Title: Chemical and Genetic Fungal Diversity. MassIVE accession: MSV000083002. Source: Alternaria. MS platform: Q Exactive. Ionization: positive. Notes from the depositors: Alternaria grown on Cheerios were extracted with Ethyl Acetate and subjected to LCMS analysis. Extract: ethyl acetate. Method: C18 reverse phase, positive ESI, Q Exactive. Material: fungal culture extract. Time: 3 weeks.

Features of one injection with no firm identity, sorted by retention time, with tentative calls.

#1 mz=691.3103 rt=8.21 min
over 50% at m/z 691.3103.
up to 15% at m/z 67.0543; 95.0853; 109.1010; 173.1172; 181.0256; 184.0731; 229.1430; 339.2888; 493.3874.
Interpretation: Small ions: 173.1172 C9H17O3+, 109.1010 C8H13+, 95.0853 C7H11+, 67.0543 C5H7+.

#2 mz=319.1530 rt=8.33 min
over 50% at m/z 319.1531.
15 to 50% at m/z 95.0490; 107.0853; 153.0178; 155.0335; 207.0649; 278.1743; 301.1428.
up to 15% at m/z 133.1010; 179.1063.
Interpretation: Ion C18H23O5+, likely [M+H]+ of C18H22O5; structure open. Estimated probability 0.93.
Peak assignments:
319.1531 C18H23O5+ (precursor)
301.1428 C18H21O4+
207.0649 C11H11O4+
179.1063 C11H15O2+
155.0335 C7H7O4+
153.0178 C7H5O4+
133.1010 C10H13+
107.0853 C8H11+
95.0490 C6H7O+

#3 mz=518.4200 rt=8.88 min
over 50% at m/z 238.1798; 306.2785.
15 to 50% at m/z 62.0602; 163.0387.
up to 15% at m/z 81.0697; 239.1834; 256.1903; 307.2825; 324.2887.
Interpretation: Candidate ion formulas, none certain: C32H56NO4+ 0.74. If C32H56NO4+: assigned ions: 324.2887 C20H38NO2+, 306.2785 C20H36NO+, 256.1903 C14H26NO3+, 238.1798 C14H24NO2+, 163.0387 C9H7O3+, 81.0697 C6H9+.

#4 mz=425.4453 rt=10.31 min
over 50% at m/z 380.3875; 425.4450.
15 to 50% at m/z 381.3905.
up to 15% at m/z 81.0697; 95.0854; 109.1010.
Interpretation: [M+H]+ of C27H56N2O; probably N-[3-(dimethylamino)propyl]docosanamide, CCCCCCCCCCCCCCCCCCCCCC(=O)NCCCN(C)C or a near isomer. Estimated probability 0.71.
Chance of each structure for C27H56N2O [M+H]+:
N-[3-(dimethylamino)propyl]docosanamide, CCCCCCCCCCCCCCCCCCCCCC(=O)NCCCN(C)C: 0.71
not listed: 0.29
Peak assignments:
425.4450 C27H57N2O+ (precursor)
380.3875 C25H50NO+
109.1010 C8H13+
95.0854 C7H11+
81.0697 C6H9+

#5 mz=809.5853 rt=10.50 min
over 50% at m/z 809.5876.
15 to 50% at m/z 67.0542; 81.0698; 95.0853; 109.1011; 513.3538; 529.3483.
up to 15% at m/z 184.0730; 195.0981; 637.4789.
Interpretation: Small ions: 109.1011 C8H13+, 95.0853 C7H11+, 81.0698 C6H9+, 67.0542 C5H7+.

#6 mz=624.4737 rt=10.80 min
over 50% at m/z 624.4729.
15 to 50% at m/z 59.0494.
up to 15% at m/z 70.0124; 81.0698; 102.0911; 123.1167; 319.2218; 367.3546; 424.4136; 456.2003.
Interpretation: Ion C38H67KNO3+, likely [M+K]+ of C38H67NO3; structure open. Class: Fatty Acyls. This ion alone may not settle the call. Estimated probability 0.84.
Peak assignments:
624.4729 C38H67KNO3+ (precursor)
424.4136 C27H54NO2+
123.1167 C9H15+
102.0911 C5H12NO+
81.0698 C6H9+
59.0494 C3H7O+

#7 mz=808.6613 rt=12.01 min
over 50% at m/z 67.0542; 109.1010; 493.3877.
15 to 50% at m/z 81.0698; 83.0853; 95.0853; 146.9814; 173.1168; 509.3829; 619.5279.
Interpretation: Best ion formula, uncertain: C48H90NO8+.
Peak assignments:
619.5279 C39H71O5+
509.3829 C30H53O6+
493.3877 C30H53O5+
173.1168 C9H17O3+
109.1010 C8H13+
95.0853 C7H11+
83.0853 C6H11+
81.0698 C6H9+
67.0542 C5H7+
